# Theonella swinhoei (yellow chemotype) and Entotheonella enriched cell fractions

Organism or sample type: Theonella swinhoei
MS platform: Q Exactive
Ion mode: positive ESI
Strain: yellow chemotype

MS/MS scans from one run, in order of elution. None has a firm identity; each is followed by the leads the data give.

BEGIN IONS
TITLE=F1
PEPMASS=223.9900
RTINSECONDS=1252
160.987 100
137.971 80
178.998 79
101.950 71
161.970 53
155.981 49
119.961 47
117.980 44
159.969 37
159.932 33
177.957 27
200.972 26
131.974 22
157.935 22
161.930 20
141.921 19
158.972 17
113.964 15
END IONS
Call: Likely inorganic or metal-containing ion. (p = 0.80)

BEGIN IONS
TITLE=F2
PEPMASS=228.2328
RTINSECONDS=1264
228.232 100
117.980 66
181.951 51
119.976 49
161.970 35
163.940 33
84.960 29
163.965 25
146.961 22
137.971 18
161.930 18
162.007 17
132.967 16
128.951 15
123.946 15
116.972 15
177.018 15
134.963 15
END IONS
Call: Best ion formula, uncertain: C14H30NO+. This spectrum alone may not be enough to confirm it. Much of the strong signal is not assigned to this ion.

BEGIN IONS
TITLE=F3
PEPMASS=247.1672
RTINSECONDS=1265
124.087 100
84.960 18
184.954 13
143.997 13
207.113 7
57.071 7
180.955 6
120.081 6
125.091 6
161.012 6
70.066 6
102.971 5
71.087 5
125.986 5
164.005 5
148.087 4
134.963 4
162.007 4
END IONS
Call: Best ion formula, uncertain: C12H19N6+. This spectrum alone may not be enough to confirm it. (p = 0.68).
Annotated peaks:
- 57.071 = C4H9+
- 70.066 = C4H8N+
- 71.087 = C5H11+
- 120.081 = C8H10N+
- 124.087 = C6H10N3+
